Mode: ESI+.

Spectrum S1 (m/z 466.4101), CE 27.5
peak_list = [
    (55.0551,53,"C4H7+"),
    (57.0708,400,"C4H9+"),
    (67.0551,141,"C5H7+"),
    (69.0540,114),
    (69.0580,39),
    (69.0706,70,"C5H9+"),
    (71.0863,357,"C5H11+"),
    (73.0653,32),
    (81.0704,66,"C6H9+"),
    (83.0861,77,"C6H11+"),
    (85.1018,189,"C6H13+"),
    (89.0603,999),
    (95.0859,47,"C7H11+"),
    (97.1018,42,"C7H13+"),
    (99.1175,23),
    (107.0709,34),
    (109.1016,113,"C8H13+"),
    (111.1170,35),
    (130.0865,24),
    (133.0861,516),
    (151.0967,54,"C6H15O4+"),
    (156.0652,22),
    (173.1172,33),
    (177.1129,105),
    (239.1493,226,"C10H23O6+"),
    (240.1525,21),
    (299.2939,30),
    (449.3850,105,"C25H53O6+")
]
[M+NH4]+ of C25H52O6; a weak lead is CCCCCCCCCCCCCCCOCCOCCOCCOCCOCCO or something close to it. Class: Organooxygen compounds. (p = 0.55).
Ranked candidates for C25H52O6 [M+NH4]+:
  CCCCCCCCCCCCCCCOCCOCCOCCOCCOCCO, p=55%
  something else, p=45%

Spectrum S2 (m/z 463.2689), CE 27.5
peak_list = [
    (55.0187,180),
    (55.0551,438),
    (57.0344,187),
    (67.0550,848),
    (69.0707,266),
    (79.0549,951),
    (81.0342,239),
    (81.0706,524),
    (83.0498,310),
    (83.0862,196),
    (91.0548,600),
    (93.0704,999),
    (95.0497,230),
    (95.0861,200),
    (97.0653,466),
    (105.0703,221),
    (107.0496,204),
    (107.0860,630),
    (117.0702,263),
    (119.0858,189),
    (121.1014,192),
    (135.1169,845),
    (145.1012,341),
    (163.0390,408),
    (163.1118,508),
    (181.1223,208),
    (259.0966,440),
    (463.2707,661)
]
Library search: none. No formula scored well. Fragments with one fitting formula: 163.1118 C11H15O+, 145.1012 C11H13+, 135.1169 C10H15+, 121.1014 C9H13+, 119.0858 C9H11+, 117.0702 C9H9+, 107.0860 C8H11+, 107.0496 C7H7O+, 105.0703 C8H9+, 97.0653 C6H9O+, 95.0861 C7H11+, 95.0497 C6H7O+, 93.0704 C7H9+, 91.0548 C7H7+, 83.0862 C6H11+, 83.0498 C5H7O+, 81.0706 C6H9+, 81.0342 C5H5O+, 79.0549 C6H7+. Often a marker: 91.0548 (benzyl or tropylium); isomers are possible.

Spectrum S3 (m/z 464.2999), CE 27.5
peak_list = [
    (55.0552,40,"C4H7+"),
    (67.0551,76,"C5H7+"),
    (69.0707,26,"C5H9+"),
    (79.0549,92,"C6H7+"),
    (81.0342,58,"C5H5O+"),
    (81.0706,86,"C6H9+"),
    (83.0862,28,"C6H11+"),
    (91.0548,104,"C7H7+"),
    (93.0704,93,"C7H9+"),
    (95.0496,37,"C6H7O+"),
    (95.0860,48,"C7H11+"),
    (105.0703,52,"C8H9+"),
    (107.0860,65,"C8H11+"),
    (117.0703,39,"C9H9+"),
    (119.0858,85,"C9H11+"),
    (121.1013,34,"C9H13+"),
    (126.0221,105),
    (133.1012,38,"C10H13+"),
    (135.1169,51,"C10H15+"),
    (145.1012,32,"C11H13+"),
    (147.1168,27,"C11H15+"),
    (163.1118,29,"C11H15O+"),
    (193.1223,32,"C12H17O2+"),
    (211.1328,33,"C12H19O3+"),
    (252.1570,167,"C12H23NNaO3+"),
    (350.2301,144,"C18H33NNaO4+"),
    (379.2457,29,"C20H36NaO5+"),
    (464.2981,999,"C24H43NNaO6+ precursor")
]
C24H43NNaO6+; most likely C24H43NO6 as [M+Na]+. No structure assigned. (p = 0.76).

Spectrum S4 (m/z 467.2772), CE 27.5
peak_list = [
    (55.0550,91,"C4H7+"),
    (57.0345,119,"C3H5O+"),
    (57.0708,394,"C4H9+"),
    (67.0551,325,"C5H7+"),
    (69.0706,88,"C5H9+"),
    (71.0863,296,"C5H11+"),
    (79.0548,31),
    (81.0707,199,"C6H9+"),
    (83.0862,112,"C6H11+"),
    (85.1019,139,"C6H13+"),
    (89.0605,28),
    (91.0547,23),
    (93.0704,34),
    (95.0861,256,"C7H11+"),
    (97.1017,65,"C7H13+"),
    (98.9847,534,"H4O4P+"),
    (109.1016,198,"C8H13+"),
    (119.0861,26),
    (123.1171,38),
    (136.9998,40,"C3H6O4P+"),
    (137.1328,26),
    (155.0105,487,"C3H8O5P+"),
    (173.1175,47,"C9H17O3+"),
    (229.0475,34),
    (239.2374,103,"C16H31O+"),
    (313.2737,999,"C19H37O3+"),
    (314.2773,61),
    (449.2655,142)
]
Tentative composition C22H44O8P+. Class: Glycerophospholipids. (p = 0.68).

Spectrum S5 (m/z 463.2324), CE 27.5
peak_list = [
    (55.0187,199,"C3H3O+"),
    (55.0551,210,"C4H7+"),
    (57.0344,86,"C3H5O+"),
    (67.0551,293,"C5H7+"),
    (79.0549,714,"C6H7+"),
    (81.0342,175,"C5H5O+"),
    (81.0706,252,"C6H9+"),
    (83.0135,168,"C4H3O2+"),
    (83.0499,152,"C5H7O+"),
    (83.0862,95,"C6H11+"),
    (91.0548,999,"C7H7+"),
    (93.0704,532,"C7H9+"),
    (95.0497,112,"C6H7O+"),
    (95.0861,100,"C7H11+"),
    (105.0703,167,"C8H9+"),
    (107.0496,170,"C7H7O+"),
    (107.0860,450,"C8H11+"),
    (109.0652,102,"C7H9O+"),
    (115.0545,142,"C9H7+"),
    (117.0702,714,"C9H9+"),
    (119.0857,137,"C9H11+"),
    (121.1014,88,"C9H13+"),
    (123.0807,93,"C8H11O+"),
    (135.0805,733,"C9H11O+"),
    (135.1168,127,"C10H15+"),
    (145.1013,182,"C11H13+"),
    (163.1118,324,"C11H15O+"),
    (463.2316,387,"C25H35O8+ precursor")
]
Tentative composition C25H35O8+. (p = 0.84).

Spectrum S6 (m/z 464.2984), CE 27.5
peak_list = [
    (55.0188,28,"C3H3O+"),
    (55.0551,29,"C4H7+"),
    (67.0550,75,"C5H7+"),
    (69.0707,33,"C5H9+"),
    (79.0549,92,"C6H7+"),
    (81.0342,43,"C5H5O+"),
    (81.0707,55,"C6H9+"),
    (91.0547,112,"C7H7+"),
    (93.0704,85,"C7H9+"),
    (95.0497,28,"C6H7O+"),
    (95.0861,37,"C7H11+"),
    (97.0653,59,"C6H9O+"),
    (105.0703,43,"C8H9+"),
    (107.0496,27,"C7H7O+"),
    (107.0859,50,"C8H11+"),
    (117.0703,47,"C9H9+"),
    (119.0858,60,"C9H11+"),
    (126.0220,32),
    (133.1014,33,"C10H13+"),
    (135.0807,46,"C9H11O+"),
    (137.0961,26,"C9H13O+"),
    (145.1012,26,"C11H13+"),
    (252.1569,151,"C12H23NNaO3+"),
    (259.0958,34),
    (260.0998,47),
    (350.2301,164,"C18H33NNaO4+"),
    (379.2449,29),
    (464.2982,999,"C24H43NNaO6+ precursor")
]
C24H43NNaO6+; most likely C24H43NO6 as [M+Na]+. No structure assigned. (p = 0.77).

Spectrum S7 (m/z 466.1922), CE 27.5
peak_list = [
    (57.0344,25),
    (69.0343,63,"C4H5O+"),
    (73.0292,31),
    (85.0290,49,"C4H5O2+"),
    (87.0447,45,"C4H7O2+"),
    (94.0419,24),
    (97.0290,49,"C5H5O2+"),
    (115.0393,60,"C5H7O3+"),
    (122.0365,56),
    (133.0497,64,"C5H9O4+"),
    (137.0598,999,"C8H9O2+"),
    (138.0632,28)
]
[M+NH4]+ of C19H28O12; a weak lead is COc1cc(CO)ccc1OC1OC(COC2OCC(O)(CO)C2O)C(O)C(O)C1O or something close to it. Class: Organooxygen compounds. (p = 0.50).

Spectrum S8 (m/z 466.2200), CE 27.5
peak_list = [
    (60.0816,73,"C3H10N+"),
    (71.0738,32),
    (86.0971,336,"C5H12N+"),
    (98.9847,39),
    (104.1075,54,"C5H14NO+"),
    (122.0603,23),
    (125.0000,245,"C2H6O4P+"),
    (184.0734,999,"C5H15NO4P+"),
    (285.0865,20),
    (299.1024,56),
    (301.1183,25),
    (420.1569,24),
    (438.1654,45),
    (448.1501,30),
    (466.2198,25,"C20H37NO9P+ precursor")
]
Tentative composition C20H37NO9P+. (p = 0.75).

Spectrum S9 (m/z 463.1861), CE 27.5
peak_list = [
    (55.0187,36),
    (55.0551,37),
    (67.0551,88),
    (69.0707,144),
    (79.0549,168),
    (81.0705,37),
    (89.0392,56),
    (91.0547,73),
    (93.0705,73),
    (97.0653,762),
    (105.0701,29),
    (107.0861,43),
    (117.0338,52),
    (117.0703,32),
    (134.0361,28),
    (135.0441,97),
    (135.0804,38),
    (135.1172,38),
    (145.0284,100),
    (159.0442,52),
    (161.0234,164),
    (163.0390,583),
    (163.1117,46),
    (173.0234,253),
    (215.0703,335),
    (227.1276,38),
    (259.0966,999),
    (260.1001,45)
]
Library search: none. Candidate ion formulas, none certain: C18H31N4O8S+, score 0.15. Fragments with one fitting formula: 97.0653 C6H9O+, 93.0705 C7H9+, 91.0547 C7H7+, 89.0392 C7H5+, 79.0549 C6H7+.

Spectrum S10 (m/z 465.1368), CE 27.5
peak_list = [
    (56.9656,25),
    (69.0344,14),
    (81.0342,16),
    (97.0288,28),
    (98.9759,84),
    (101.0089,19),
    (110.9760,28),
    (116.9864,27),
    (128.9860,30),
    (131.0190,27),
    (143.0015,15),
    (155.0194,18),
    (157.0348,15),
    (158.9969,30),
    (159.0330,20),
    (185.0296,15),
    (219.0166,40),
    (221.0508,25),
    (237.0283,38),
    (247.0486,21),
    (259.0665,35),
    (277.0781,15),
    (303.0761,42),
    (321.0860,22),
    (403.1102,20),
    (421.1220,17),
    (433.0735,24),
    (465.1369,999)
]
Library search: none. No formula scored well. Fragments with one fitting formula: 97.0288 C5H5O2+, 81.0342 C5H5O+.

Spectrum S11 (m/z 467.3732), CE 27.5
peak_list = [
    (55.0551,145,"C4H7+"),
    (57.0708,349,"C4H9+"),
    (59.0499,31),
    (65.0394,35),
    (67.0551,999,"C5H7+"),
    (69.0303,61),
    (69.0707,90,"C5H9+"),
    (71.0498,31),
    (71.0863,209,"C5H11+"),
    (79.0549,43,"C6H7+"),
    (81.0706,254,"C6H9+"),
    (83.0862,168,"C6H11+"),
    (85.0654,26),
    (85.1018,145,"C6H13+"),
    (91.0547,56,"C7H7+"),
    (93.0705,42,"C7H9+"),
    (95.0861,267,"C7H11+"),
    (97.1016,64,"C7H13+"),
    (109.1016,790,"C8H13+"),
    (111.0810,25),
    (119.0861,43,"C9H11+"),
    (123.1169,44,"C9H15+"),
    (137.0964,34),
    (137.1327,25),
    (155.1065,43,"C9H15O2+"),
    (173.1174,256,"C9H17O3+"),
    (239.2370,89,"C16H31O+"),
    (467.3730,688,"C28H51O5+ precursor")
]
Tentative composition C28H51O5+. (p = 0.81).

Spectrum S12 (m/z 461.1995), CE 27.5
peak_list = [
    (55.0551,21),
    (67.0550,34,"C5H7+"),
    (69.0343,28,"C4H5O+"),
    (69.0708,21),
    (79.0550,35,"C6H7+"),
    (81.0342,27,"C5H5O+"),
    (81.0707,45,"C6H9+"),
    (85.0291,24),
    (93.0706,29,"C7H9+"),
    (95.0861,38,"C7H11+"),
    (97.0291,23),
    (97.0652,22),
    (105.0703,30,"C8H9+"),
    (107.0860,28,"C8H11+"),
    (109.0655,21),
    (109.1014,23),
    (119.0861,20),
    (121.1017,20),
    (165.0914,34,"C10H13O2+"),
    (213.0945,62),
    (213.1461,119,"C10H22NaO3+"),
    (241.1411,103,"C11H22NaO4+"),
    (299.0894,34),
    (357.1881,24),
    (375.1990,285,"C16H32NaO8+"),
    (417.2094,619,"C18H34NaO9+"),
    (418.2128,46),
    (461.1999,999,"C19H34NaO11+ precursor")
]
Tentative composition C19H34NaO11+. (p = 0.67).

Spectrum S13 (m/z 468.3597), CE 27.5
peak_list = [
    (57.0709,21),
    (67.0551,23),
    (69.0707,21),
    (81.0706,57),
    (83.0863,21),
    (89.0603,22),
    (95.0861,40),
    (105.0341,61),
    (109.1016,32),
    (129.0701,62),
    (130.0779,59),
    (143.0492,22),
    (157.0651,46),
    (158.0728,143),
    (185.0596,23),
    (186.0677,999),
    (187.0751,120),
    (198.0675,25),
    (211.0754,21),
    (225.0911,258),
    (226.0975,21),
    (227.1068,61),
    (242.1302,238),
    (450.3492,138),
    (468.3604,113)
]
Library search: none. Candidate ion formulas, none certain: C29H46N3O2+, score 0.54. The first would be C29H45N3O2 as [M+H]+. If C29H46N3O2+: fragment formulas: 450.3492 C29H44N3O+, 242.1302 C14H16N3O+, 227.1068 C15H15O2+, 225.0911 C15H13O2+, 187.0751 C12H11O2+, 157.0651 C11H9O+, 129.0701 C10H9+, 105.0341 C7H5O+, 95.0861 C7H11+, 81.0706 C6H9+. Neutral losses: H2O to 450.3492.

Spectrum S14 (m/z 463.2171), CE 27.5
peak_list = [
    (55.0188,73,"C3H3O+"),
    (55.0551,142,"C4H7+"),
    (57.0343,69,"C3H5O+"),
    (67.0550,95,"C5H7+"),
    (79.0550,149,"C6H7+"),
    (81.0341,111,"C5H5O+"),
    (81.0706,119,"C6H9+"),
    (83.0135,106,"C4H3O2+"),
    (83.0498,97,"C5H7O+"),
    (83.0863,92,"C6H11+"),
    (85.0290,85,"C4H5O2+"),
    (91.0545,81,"C7H7+"),
    (93.0705,156,"C7H9+"),
    (95.0863,70,"C7H11+"),
    (105.0704,69,"C8H9+"),
    (107.0494,79,"C7H7O+"),
    (107.0860,109,"C8H11+"),
    (117.0701,58,"C9H9+"),
    (119.0859,57,"C9H11+"),
    (135.1171,119,"C10H15+"),
    (145.1009,116,"C11H13+"),
    (153.1275,56,"C10H17O+"),
    (163.1117,232,"C11H15O+"),
    (191.1062,58,"C12H15O2+"),
    (209.1174,190,"C12H17O3+"),
    (227.1281,144,"C12H19O4+"),
    (283.1540,999,"C15H23O5+"),
    (301.0698,72)
]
C21H35O11+; most likely C21H34O11 as [M+H]+. No structure assigned. (p = 0.78).

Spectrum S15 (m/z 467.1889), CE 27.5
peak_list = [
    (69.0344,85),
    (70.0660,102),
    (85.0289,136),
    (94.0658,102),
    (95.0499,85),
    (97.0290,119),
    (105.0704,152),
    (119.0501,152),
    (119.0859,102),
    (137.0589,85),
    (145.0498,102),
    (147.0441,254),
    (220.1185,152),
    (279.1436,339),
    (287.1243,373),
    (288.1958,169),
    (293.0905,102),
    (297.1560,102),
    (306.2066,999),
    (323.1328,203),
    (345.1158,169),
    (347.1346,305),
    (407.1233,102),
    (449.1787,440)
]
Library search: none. No formula scored well. Neutral losses: H2O to 449.1787. Fragments with one fitting formula: 145.0498 C6H9O4+, 119.0859 C9H11+, 105.0704 C8H9+, 97.0290 C5H5O2+, 95.0499 C6H7O+, 94.0658 C6H8N+, 85.0289 C4H5O2+.

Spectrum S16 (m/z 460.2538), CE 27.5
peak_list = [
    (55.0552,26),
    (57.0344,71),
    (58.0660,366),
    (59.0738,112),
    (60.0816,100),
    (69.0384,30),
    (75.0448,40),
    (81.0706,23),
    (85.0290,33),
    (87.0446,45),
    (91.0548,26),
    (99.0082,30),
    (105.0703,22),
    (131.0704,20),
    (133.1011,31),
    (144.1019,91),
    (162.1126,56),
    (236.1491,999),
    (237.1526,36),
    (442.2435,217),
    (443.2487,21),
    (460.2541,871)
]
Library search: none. No formula scored well. Neutral losses: H2O to 442.2435. Fragments with one fitting formula: 162.1126 C7H16NO3+, 144.1019 C7H14NO2+.

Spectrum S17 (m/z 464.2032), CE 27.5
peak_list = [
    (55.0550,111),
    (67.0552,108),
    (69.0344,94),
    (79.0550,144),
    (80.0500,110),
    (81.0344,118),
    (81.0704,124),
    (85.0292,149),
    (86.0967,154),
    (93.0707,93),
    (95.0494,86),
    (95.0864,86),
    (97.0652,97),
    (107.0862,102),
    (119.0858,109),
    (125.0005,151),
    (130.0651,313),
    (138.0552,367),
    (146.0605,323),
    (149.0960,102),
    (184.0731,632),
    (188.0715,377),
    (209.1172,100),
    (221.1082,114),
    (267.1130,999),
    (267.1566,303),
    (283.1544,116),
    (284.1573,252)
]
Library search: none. No formula scored well. Fragments with one fitting formula: 149.0960 C10H13O+, 138.0552 C7H8NO2+, 130.0651 C9H8N+, 119.0858 C9H11+, 107.0862 C8H11+, 97.0652 C6H9O+, 95.0494 C6H7O+, 93.0707 C7H9+, 86.0967 C5H12N+, 85.0292 C4H5O2+, 81.0704 C6H9+, 80.0500 C5H6N+. Often a marker: 130.0651 (indole methylene); isomers are possible.

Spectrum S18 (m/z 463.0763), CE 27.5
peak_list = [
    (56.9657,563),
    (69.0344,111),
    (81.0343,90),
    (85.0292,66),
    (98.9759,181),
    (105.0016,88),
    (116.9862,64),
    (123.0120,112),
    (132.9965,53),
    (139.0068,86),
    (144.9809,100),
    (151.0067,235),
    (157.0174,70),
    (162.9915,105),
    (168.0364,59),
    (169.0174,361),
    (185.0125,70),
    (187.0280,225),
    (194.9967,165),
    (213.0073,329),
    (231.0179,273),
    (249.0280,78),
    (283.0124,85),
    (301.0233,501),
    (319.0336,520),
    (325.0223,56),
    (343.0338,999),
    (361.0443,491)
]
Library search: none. No formula scored well. Neutral losses: C6H10O5 to 301.0233. Fragments with one fitting formula: 85.0292 C4H5O2+, 81.0343 C5H5O+.

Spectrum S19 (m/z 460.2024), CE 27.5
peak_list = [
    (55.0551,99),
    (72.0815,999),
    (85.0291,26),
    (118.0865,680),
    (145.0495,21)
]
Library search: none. No formula scored well. Fragments with one fitting formula: 118.0865 C5H12NO2+, 72.0815 C4H10N+.

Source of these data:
Source given for the study: Lygodium japonicum
Instrument: Q Exactive
Data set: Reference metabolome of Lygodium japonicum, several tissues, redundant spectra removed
